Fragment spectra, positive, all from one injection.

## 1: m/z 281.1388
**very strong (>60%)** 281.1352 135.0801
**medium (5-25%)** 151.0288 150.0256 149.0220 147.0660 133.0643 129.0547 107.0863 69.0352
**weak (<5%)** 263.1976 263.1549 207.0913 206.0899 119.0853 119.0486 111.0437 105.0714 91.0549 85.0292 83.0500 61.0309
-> Tentative formulas, best first: C16H17N4O+, score 0.32. Low-mass fragments fit 129.0547 C6H9O3+, 107.0863 C8H11+, 91.0549 C7H7+. Retention time: 30 s.

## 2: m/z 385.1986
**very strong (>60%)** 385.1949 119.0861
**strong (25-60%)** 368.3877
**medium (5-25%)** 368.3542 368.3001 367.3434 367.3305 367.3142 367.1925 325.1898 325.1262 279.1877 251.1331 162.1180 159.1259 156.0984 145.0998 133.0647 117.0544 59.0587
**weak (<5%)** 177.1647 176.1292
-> Low-mass fragments fit 119.0861 C9H11+, 117.0544 C5H9O3+. Retention time: 43 s.

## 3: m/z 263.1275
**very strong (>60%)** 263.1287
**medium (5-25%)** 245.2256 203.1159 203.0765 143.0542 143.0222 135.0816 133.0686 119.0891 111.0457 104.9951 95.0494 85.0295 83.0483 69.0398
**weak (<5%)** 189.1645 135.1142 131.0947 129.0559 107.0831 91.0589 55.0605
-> The ion is C15H19O4+. Retention time: 68 s.

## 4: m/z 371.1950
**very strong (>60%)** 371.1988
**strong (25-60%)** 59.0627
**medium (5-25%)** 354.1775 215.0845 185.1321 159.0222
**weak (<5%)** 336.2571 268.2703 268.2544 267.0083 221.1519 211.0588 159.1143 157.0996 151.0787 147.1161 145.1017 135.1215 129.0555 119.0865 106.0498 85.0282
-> Low-mass fragments fit 129.0555 C6H9O3+, 85.0282 C4H5O2+. Retention time: 69 s.

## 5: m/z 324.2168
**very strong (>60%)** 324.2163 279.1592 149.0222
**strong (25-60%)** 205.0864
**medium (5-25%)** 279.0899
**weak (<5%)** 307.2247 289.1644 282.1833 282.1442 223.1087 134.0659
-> The ion is C18H30NO4+. This scan alone may not settle the call. Retention time: 76 s.

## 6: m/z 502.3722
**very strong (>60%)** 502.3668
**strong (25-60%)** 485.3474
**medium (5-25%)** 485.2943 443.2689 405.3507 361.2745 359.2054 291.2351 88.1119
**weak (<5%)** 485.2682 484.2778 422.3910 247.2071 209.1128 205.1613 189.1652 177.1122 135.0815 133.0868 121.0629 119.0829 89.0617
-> Mass differences fit NH3 to 485.3474. Low-mass fragments fit 133.0868 C6H13O3+, 88.1119 C5H14N+. Retention time: 95 s.

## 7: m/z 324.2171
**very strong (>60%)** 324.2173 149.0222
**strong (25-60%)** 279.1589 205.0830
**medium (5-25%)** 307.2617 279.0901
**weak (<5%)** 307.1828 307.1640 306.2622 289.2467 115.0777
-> The ion is C18H30NO4+. This scan alone may not settle the call. Retention time: 96 s.

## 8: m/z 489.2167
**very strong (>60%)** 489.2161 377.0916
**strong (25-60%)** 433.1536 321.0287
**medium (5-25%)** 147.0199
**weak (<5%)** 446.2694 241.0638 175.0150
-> Tentative composition C23H39O7P2+. This ion alone may not settle the call. Retention time: 134 s.
Peaks: 147.0199 = C5H8O3P+; 321.0287 = C11H15O7P2+; 377.0916 = C15H23O7P2+; 433.1536 = C19H31O7P2+ (C4H8 lost); 489.2161 = precursor

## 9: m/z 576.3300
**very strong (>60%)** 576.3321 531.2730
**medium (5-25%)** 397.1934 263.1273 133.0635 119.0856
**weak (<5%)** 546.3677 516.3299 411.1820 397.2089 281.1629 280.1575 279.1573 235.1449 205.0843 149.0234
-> Mass differences fit C2H7N to 531.2730. Low-mass fragments fit 119.0856 C9H11+. Retention time: 148 s.

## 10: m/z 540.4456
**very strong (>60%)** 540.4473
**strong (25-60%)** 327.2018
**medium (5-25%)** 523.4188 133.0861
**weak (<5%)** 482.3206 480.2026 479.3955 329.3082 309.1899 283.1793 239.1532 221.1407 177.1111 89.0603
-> Likely formula C28H58O8 ([M+NH4]+, ion C28H62NO8+). Retention time: 152 s.
Peaks: 327.2018 = C14H31O8+; 523.4188 = C28H59O8+ (NH3 lost); 540.4473 = precursor
Structure candidates for C28H58O8 [M+NH4]+, most likely first: CCCCCCCCCCCCCCOCCOCCOCCOCCOCCOCCOCCO, p=0.26; CCCCCCCCCCCCC(C)OCCOCCOCCOCCOCCOCCOCCO (in silico), p=0.06; other, p=0.68

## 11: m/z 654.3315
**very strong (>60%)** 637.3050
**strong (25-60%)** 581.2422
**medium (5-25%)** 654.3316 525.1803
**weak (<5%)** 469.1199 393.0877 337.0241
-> Tentatively CC(C)(C)c1ccc(OP2(=O)OCC3(CO2)COP(=O)(Oc2ccc(C(C)(C)C)cc2C(C)(C)C)OC3)c(C(C)(C)C)c1 (C33H50O8P2, [M+NH4]+). Retention time: 153 s.
Peaks: 525.1803 = C25H35O8P2+; 581.2422 = C29H43O8P2+ (C4H11N lost); 637.3050 = C33H51O8P2+ (NH3 lost); 654.3316 = precursor
Structure candidates for C33H50O8P2 [M+NH4]+, most likely first: CC(C)(C)c1ccc(OP2(=O)OCC3(CO2)COP(=O)(Oc2ccc(C(C)(C)C)cc2C(C)(C)C)OC3)c(C(C)(C)C)c1, p=0.63; other, p=0.37

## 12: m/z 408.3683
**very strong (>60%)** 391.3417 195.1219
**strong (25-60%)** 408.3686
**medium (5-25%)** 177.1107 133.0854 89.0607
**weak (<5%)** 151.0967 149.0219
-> [M+NH4]+ of C22H46O5; a weak lead is 2-[2-[2-(2-tetradecoxyethoxy)ethoxy]ethoxy]ethanol, CCCCCCCCCCCCCCOCCOCCOCCOCCO or something close to it. Likely class: Organooxygen compounds. Retention time: 155 s.
Peaks: 195.1219 = C8H19O5+; 391.3417 = C22H47O5+ (NH3 lost); 408.3686 = precursor
Structure candidates for C22H46O5 [M+NH4]+, most likely first: 2-[2-[2-(2-tetradecoxyethoxy)ethoxy]ethoxy]ethanol, CCCCCCCCCCCCCCOCCOCCOCCOCCO, p=0.51; other, p=0.49

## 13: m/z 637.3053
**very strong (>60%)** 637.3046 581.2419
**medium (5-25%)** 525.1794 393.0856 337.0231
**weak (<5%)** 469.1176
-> Tentative composition C33H51O8P2+. This ion alone may not settle the call. Retention time: 155 s.
Peaks: 337.0231 = C11H15O8P2+; 393.0856 = C15H23O8P2+; 469.1176 = C21H27O8P2+; 525.1794 = C25H35O8P2+; 581.2419 = C29H43O8P2+ (C4H8 lost); 637.3046 = precursor

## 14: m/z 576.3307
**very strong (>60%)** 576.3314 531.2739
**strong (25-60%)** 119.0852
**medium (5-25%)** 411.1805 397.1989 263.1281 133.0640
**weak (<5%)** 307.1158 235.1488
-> Tentative formulas, best first: C35H46NO6+, score 0.45. Mass differences fit C2H7N to 531.2739. Low-mass fragments fit 119.0852 C9H11+. Retention time: 157 s.

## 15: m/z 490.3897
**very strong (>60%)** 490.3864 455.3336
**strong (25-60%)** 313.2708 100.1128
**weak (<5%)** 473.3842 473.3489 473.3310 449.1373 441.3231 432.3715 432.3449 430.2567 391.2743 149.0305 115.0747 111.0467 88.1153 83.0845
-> Tentative composition C30H52NO4+. This scan alone may not settle the call. Retention time: 205 s.

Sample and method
Organism or sample type: Mus musculus
Strain: C57BL/6
Time: 24 weeks of age
Treatment: high-fat diet
Material: sciatic nerve
Dataset: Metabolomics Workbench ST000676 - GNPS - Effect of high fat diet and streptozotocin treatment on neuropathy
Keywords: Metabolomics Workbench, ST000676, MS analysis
